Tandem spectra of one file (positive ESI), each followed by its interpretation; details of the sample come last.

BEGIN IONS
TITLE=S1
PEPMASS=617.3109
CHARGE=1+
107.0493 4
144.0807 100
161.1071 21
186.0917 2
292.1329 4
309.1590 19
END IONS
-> Ranked ion formulas (unconfirmed): C38H41N4O4+ (score 0.15, explains 96%). Small ions: 161.1071 C10H13N2+, 144.0807 C10H10N+. RT = 696 s

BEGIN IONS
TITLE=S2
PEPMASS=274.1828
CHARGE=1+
55.0550 2
67.0549 6 C5H7+
69.0705 5 C5H9+
73.0291 8 C3H5O2+
81.0703 27 C6H9+ loss of C8H19NO2S
83.0862 5 C6H11+ loss of C8H17NO2S
88.0763 4 C4H10NO+ loss of C10H18OS
91.0544 2
93.0705 7 C7H9+ loss of C7H19NO2S
95.0859 33 C7H11+ loss of C7H17NO2S
97.0653 3
97.1017 7 C7H13+ loss of C7H15NO2S
105.0701 9 C8H9+ loss of C6H19NO2S
107.0858 10 C8H11+ loss of C6H17NO2S
109.1016 5 C8H13+ loss of C6H15NO2S
111.0805 2
119.0853 13 C9H11+ loss of C5H17NO2S
121.1012 8 C9H13+ loss of C5H15NO2S
123.0809 4 C8H11O+ loss of C6H17NOS
133.1015 11 C10H13+ loss of C4H15NO2S
135.1169 18 C10H15+ loss of C4H13NO2S
137.1323 100 C10H17+ loss of C4H11NO2S
145.1013 5 C11H13+ loss of C3H15NO2S
147.1165 8 C11H15+ loss of C3H13NO2S
153.0908 2
159.1171 3
161.1322 57 C12H17+ loss of C2H11NO2S
162.1359 2
169.1037 2
173.1326 5 C13H17+ loss of CH11NO2S
179.1428 32 C12H19O+ loss of C2H9NOS
202.2166 10 C12H28NO+ loss of C2OS
228.2316 16
255.2105 38
256.2128 32
257.1574 2
END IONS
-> Ion formula probably C14H28NO2S+. RT = 695 s

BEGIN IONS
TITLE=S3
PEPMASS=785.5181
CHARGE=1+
184.0732 2
213.1267 4 C15H17O+
229.1222 3
231.1376 11 C15H19O2+
239.1427 8 C17H19O+
257.1530 31 C17H21O2+
271.1685 3
277.1936 3
283.1693 4 C19H23O2+
297.1847 3
297.2212 2
303.2106 6 C23H27+
311.2369 2
321.2207 59 C23H29O+
329.2467 2
339.2312 100 C23H31O2+
340.2365 2
357.2417 52 C23H33O3+
361.2845 3
375.2519 9 C23H35O4+
END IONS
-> Ion formula probably C46H73O10+. RT = 696 s.
Possible structures for C23H36O5 [2M+H]+ (probability): 0.30 CC(CC(=O)O)C1CCC2C3C(=O)CC4CC(O)CCC4(C)C3CC(O)C12C; 0.14 20,22-dihydrodigoxigenin, CC12CCC(O)CC1CCC1C2CC(O)C2(C)C(C3COC(=O)C3)CCC12O; 0.04 CC12CCC(O)CC1CC(=O)C1C2CC(O)C2(C)C(CCCC(=O)O)CCC12; 0.52 not listed

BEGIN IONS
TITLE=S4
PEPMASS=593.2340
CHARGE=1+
65.9156 3
122.0714 7
159.0414 37 C8H8NaO2+
177.0535 12
205.0470 3
301.1063 26 C17H17O5+
327.1219 3
343.1672 6 C22H24NaO2+
344.1725 13
357.1335 2
397.1253 11 C20H22NaO7+ loss of C11H16O3
412.1487 100 C21H25NaO7+•
413.1572 4
417.2652 2
475.2809 7
503.4138 2
593.2366 78 C31H38NaO10+ (precursor)
END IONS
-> Ion formula probably C31H38NaO10+. RT = 695 s

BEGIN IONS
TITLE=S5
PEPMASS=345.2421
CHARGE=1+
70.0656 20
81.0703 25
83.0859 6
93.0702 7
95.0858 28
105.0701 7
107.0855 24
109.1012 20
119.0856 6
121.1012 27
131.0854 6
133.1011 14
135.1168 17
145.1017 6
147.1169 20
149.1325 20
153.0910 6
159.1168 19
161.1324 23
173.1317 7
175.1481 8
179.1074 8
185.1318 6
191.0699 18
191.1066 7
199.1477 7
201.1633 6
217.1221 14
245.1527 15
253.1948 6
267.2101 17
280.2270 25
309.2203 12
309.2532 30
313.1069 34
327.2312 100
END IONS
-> Precursor loses H2O to 327.2312. Small ions: 161.1324 C12H17+, 159.1168 C12H15+, 153.0910 C9H13O2+, 149.1325 C11H17+, 147.1169 C11H15+, 135.1168 C10H15+, 133.1011 C10H13+, 131.0854 C10H11+, 121.1012 C9H13+, 119.0856 C9H11+, 109.1012 C8H13+, 107.0855 C8H11+, 105.0701 C8H9+, 95.0858 C7H11+, 93.0702 C7H9+, 83.0859 C6H11+, 81.0703 C6H9+. RT = 698 s

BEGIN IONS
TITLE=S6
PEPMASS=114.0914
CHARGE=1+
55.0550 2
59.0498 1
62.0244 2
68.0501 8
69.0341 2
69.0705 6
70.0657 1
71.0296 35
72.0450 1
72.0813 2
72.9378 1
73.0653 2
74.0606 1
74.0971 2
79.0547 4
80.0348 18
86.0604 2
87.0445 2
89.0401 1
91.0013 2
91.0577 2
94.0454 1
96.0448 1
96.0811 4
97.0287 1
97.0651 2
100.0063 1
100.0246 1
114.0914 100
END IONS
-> Ion formula probably C6H12NO+. The call may need more than this one scan. RT = 695 s

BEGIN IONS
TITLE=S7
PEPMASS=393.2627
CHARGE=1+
81.0702 16 C6H9+
86.0605 10
95.0859 15 C7H11+
105.0702 10 C8H9+
109.1014 16 C8H13+
121.1013 9 C9H13+
123.1167 9 C9H15+
133.1010 10 C10H13+
135.1169 9 C10H15+
145.1013 10 C11H13+
147.0806 12 C10H11O+
157.1014 12 C12H13+
159.1167 21 C12H15+
161.1320 10 C12H17+
171.1168 9 C13H15+
175.1110 10 C12H15O+
211.1476 9 C16H19+ loss of C7H18O5
227.1797 10 C17H23+ loss of C6H14O5
231.1375 11 C15H19O2+ loss of C8H18O3
245.1891 22 C17H25O+ loss of C6H12O4
255.1744 11
255.2094 12
256.2146 9
257.1533 9
273.1851 30 C18H25O2+ loss of C5H12O3
279.2105 14 C21H27+ loss of C2H10O5
297.1850 10 C20H25O2+ loss of C3H12O3
297.2211 10 C21H29O+ loss of C2H8O4
321.2209 38 C23H29O+ loss of H8O4
339.2306 100
340.2342 9
346.2368 22
356.2659 20
357.2419 37 C23H33O3+ loss of 2 H2O
357.2747 13
358.2372 17
END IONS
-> Ion C23H37O5+, likely [M+H]+ of C23H36O5; structure open. Class: Steroids and steroid derivatives. RT = 694 s.
Possible structures for C23H36O5 [M+H]+ (probability): 0.45 20,22-dihydrodigoxigenin, CC12CCC(O)CC1CCC1C2CC(O)C2(C)C(C3COC(=O)C3)CCC12O; 0.13 CC12CCC(O)CC1(O)CCC1C2CCC2(C)C(C3COC(=O)C3)CCC12O; 0.42 not listed

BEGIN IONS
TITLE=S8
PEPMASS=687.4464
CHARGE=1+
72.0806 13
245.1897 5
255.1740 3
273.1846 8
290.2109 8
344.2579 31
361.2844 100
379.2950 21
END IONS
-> Ranked ion formulas (unconfirmed): C41H59N4O5+ (score 0.10, explains 95%). Small ions: 72.0806 C4H10N+. RT = 696 s

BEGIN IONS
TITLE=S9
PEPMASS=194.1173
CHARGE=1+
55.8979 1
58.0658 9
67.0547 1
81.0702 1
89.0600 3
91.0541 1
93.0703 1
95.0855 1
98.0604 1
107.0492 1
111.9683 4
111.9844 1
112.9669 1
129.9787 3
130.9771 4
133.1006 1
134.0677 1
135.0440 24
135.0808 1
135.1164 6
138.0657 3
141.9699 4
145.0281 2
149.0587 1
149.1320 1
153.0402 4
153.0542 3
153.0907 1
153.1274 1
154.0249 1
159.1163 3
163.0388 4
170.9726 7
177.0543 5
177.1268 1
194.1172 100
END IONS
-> Ion C11H16NO2+, likely [M+H]+ of C11H15NO2; structure open. RT = 698 s

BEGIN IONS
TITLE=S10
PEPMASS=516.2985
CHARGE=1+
95.0858 11 C7H11+
107.0857 12 C8H11+
109.1011 8 C8H13+
119.0856 8 C9H11+
121.1014 14 C9H13+
126.0219 99 C2H8NO3S+
133.1010 9 C10H13+
135.0804 12 C9H11O+
135.1166 22 C10H15+
147.1167 21 C11H15+
149.1326 24 C11H17+
159.1170 11 C12H15+
161.0961 8 C11H13O+
161.1322 27 C12H17+
163.1478 13 C12H19+
173.1321 8 C13H17+
175.1482 36 C13H19+
189.1636 21 C14H21+
199.1479 10 C15H19+
201.1637 67 C15H21+
203.1796 9 C15H23+
213.1638 8 C16H21+
215.1790 31 C16H23+
224.0585 36 C7H14NO5S+
227.1791 9 C17H23+
255.2104 52 C19H27+
278.1051 9 C11H20NO5S+
283.2414 9 C21H31+
285.2559 11
300.1260 9 C14H22NO4S+
309.2573 44 C23H33+
312.1258 10 C15H22NO4S+
319.2407 10
337.2519 62 C24H33O+ loss of C2H13NO6S
462.2665 49 C26H40NO4S+ loss of 3 H2O
480.2772 100 C26H42NO5S+ loss of 2 H2O
END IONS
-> Tentatively CC(CC(O)C(=O)NCCS(=O)(=O)O)C1CCC2C3C(O)CC4CC(O)CCC4(C)C3CCC12C (C26H45NO7S, [M+H]+). RT = 693 s.
Possible structures for C26H45NO7S [M+H]+ (probability): 0.53 CC(CC(O)C(=O)NCCS(=O)(=O)O)C1CCC2C3C(O)CC4CC(O)CCC4(C)C3CCC12C; 0.47 not listed

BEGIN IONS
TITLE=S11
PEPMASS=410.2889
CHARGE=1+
95.0844 2
213.1265 3
229.1220 6
231.1375 8
239.1427 8
257.1530 25
269.1889 4
271.1686 4
277.1964 4
279.1729 2
283.1681 4
297.1834 2
303.2110 4
321.2207 47 C23H29O+ loss of H11NO4
322.2241 2
335.2177 3
339.2313 100 C23H31O2+ loss of H9NO3
340.2353 5
357.2418 37 C23H33O3+ loss of 2 H2O + NH3
375.2517 4
392.2408 7
END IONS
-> Tentatively CC(CC(=O)O)C1CCC2C3C(=O)CC4CC(O)CCC4(C)C3CC(O)C12C or a related isomer (C23H36O5, [M+NH4]+). Class: Steroids and steroid derivatives. RT = 696 s.
Possible structures for C23H36O5 [M+NH4]+ (probability): 0.29 CC(CC(=O)O)C1CCC2C3C(=O)CC4CC(O)CCC4(C)C3CC(O)C12C; 0.05 CC12CCC(O)CC1CC(=O)C1C2CC(O)C2(C)C(CCCC(=O)O)CCC12; 0.04 CC(CCC(=O)O)C1CCC2C3C(O)CC4CC(O)CCC4(C)C3CC3OC312; 0.62 not listed

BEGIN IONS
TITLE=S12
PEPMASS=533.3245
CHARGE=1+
95.0857 6 C7H11+
107.0857 7 C8H11+
121.1010 8 C9H13+
126.0219 28 C2H8NO3S+
133.1012 5 C10H13+
135.1168 5 C10H15+
140.0682 9
147.1165 7 C11H15+
149.1326 8 C11H17+
159.1168 6 C12H15+
161.1319 12 C12H17+
163.1480 6 C12H19+
173.1325 7 C13H17+
175.1479 21 C13H19+
185.1329 5 C14H17+
187.1480 8 C14H19+
188.0704 5 C11H10NO2+
189.1644 10 C14H21+
201.1634 20 C15H21+
203.1433 5 C14H19O+
203.1796 5 C15H23+
215.1789 7 C16H23+
221.1533 5 C14H21O2+
224.0592 10 C7H14NO5S+
233.1531 6 C15H21O2+
255.2102 21 C19H27+
278.1057 6 C11H20NO5S+
285.2574 5 C21H33+
309.2562 20
318.1355 6
337.2524 28
405.2759 5 C23H37N2O4+ loss of C3H12O3S
411.2880 5 C19H43N2O5S+ loss of C7H6O2
449.1629 13
462.2660 38 C26H40NO4S+ loss of H9NO3
480.2776 100 C26H42NO5S+ loss of 2 H2O + NH3
END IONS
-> Tentatively CC(CC(O)C(=O)NCCS(=O)(=O)O)C1CCC2C3C(O)CC4CC(O)CCC4(C)C3CCC12C (C26H45NO7S, [M+NH4]+). RT = 693 s.
Possible structures for C26H45NO7S [M+NH4]+ (probability): 0.55 CC(CC(O)C(=O)NCCS(=O)(=O)O)C1CCC2C3C(O)CC4CC(O)CCC4(C)C3CCC12C; 0.45 not listed

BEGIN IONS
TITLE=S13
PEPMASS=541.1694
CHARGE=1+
70.0657 4
159.1163 7 C12H15+
167.0336 4 C8H7O4+
169.0493 50 C8H9O4+
237.0902 10 C16H13O2+
263.0694 7 C17H11O3+
267.1004 4
269.1170 6 C17H17O3+
283.0961 22 C17H15O4+
293.0805 8 C18H13O4+
294.0889 5
295.0966 7 C18H15O4+
309.0753 17 C18H13O5+
309.1120 19 C19H17O4+
311.0907 9 C18H15O5+
311.1272 11 C19H19O4+
313.1068 6 C18H17O5+
327.0863 13 C18H15O6+
337.1065 100 C20H17O5+
337.2520 7
351.0853 4
355.1185 14 C20H19O6+ loss of C8H10O5
355.2622 28
373.2714 6
431.1112 6 C25H19O7+ loss of C3H10O4
439.2971 7
449.1237 6 C25H21O8+ loss of C3H8O3
457.3047 8
463.1380 6 C26H23O8+ loss of C2H6O3
468.1410 4
479.2958 6
481.1479 4
505.1494 9 C28H25O9+ loss of 2 H2O
509.1418 4
523.2876 4
541.1690 43 C28H29O11+ (precursor)
END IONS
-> Ion formula probably C28H29O11+. RT = 694 s

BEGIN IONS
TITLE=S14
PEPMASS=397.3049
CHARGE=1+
69.0704 4 C5H9+
70.0656 13 C4H8N+
71.0497 5 C4H7O+
72.0813 36 C4H10N+
81.0703 8 C6H9+
95.0857 7 C7H11+
107.0860 5 C8H11+
109.1013 10 C8H13+
121.1013 6 C9H13+
123.1172 4 C9H15+
126.0915 12 C7H12NO+
127.1116 7 C8H15O+
133.1010 5 C10H13+
135.1166 5 C10H15+
143.1175 12 C7H15N2O+
147.1167 4 C11H15+
149.1322 4 C11H17+
159.1167 5 C12H15+
161.1323 4 C12H17+
163.1483 2
201.1640 4 C15H21+ loss of C7H20N2O4
208.1325 9 C12H18NO2+ loss of C10H23NO2
218.0552 4
225.1597 8 C12H21N2O2+ loss of C10H20O2
227.1791 5
229.1586 4
245.1896 5
255.1737 6
263.1993 7
271.2056 2
334.2740 6 C21H36NO2+ loss of CH5NO2
344.2580 14 C22H34NO2+ loss of 2 H2O + NH3
361.2847 20 C22H37N2O2+ loss of 2 H2O
362.2681 34 C22H36NO3+ loss of H2O + NH3
379.2988 60
397.3045 100 C22H41N2O4+ (precursor)
END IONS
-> Ion formula probably C22H41N2O4+. RT = 693 s

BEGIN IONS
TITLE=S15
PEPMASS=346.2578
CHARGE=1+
60.0451 9
67.0548 25 C5H7+
72.0814 11
79.0546 12 C6H7+
81.0704 46 C6H9+
83.0861 9 C6H11+
91.0546 13 C7H7+
93.0701 39 C7H9+
95.0858 48 C7H11+
97.0653 10 C6H9O+
105.0700 23 C8H9+
107.0853 43 C8H11+
109.0649 11 C7H9O+
109.1014 27 C8H13+
119.0857 25 C9H11+
121.1013 51 C9H13+
123.1167 13 C9H15+
131.0856 25 C10H11+
133.1014 46 C10H13+
135.1166 12 C10H15+
145.1013 9 C11H13+
147.1166 24 C11H15+ loss of C7H21NO5
149.1328 9 C11H17+ loss of C7H19NO5
159.1165 22 C12H15+ loss of C6H21NO5
161.1328 10 C12H17+ loss of C6H19NO5
173.1169 9 C9H17O3+ loss of C9H19NO2
175.1483 14 C13H19+ loss of C5H17NO5
177.1276 12 C12H17O+ loss of C6H19NO4
189.1638 14 C14H21+ loss of C4H15NO5
195.1381 33
217.1589 35 C15H21O+ loss of C3H15NO4
235.1690 100 C15H23O2+ loss of C3H13NO3
257.1908 10 C18H25O+ loss of H11NO4
275.2004 73 C18H27O2+ loss of H9NO3
311.1988 12
328.2343 23
END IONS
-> Tentatively the lipid FA 18:2;O3 (C18H32O5, [M+NH4]+). RT = 693 s

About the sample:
Organism or sample type: Mus musculus
Study design: Study of the effect of hyperoside (hyperin) on lipid metabolism in high-fat diet fed mice, using a multi-omics strategy including metabolomics, transcriptomics and gut flora analysis.
Sample: treatment: high-fat diet
Project: The effect of Hyperoside in High-fat Fed mus on Metabolism
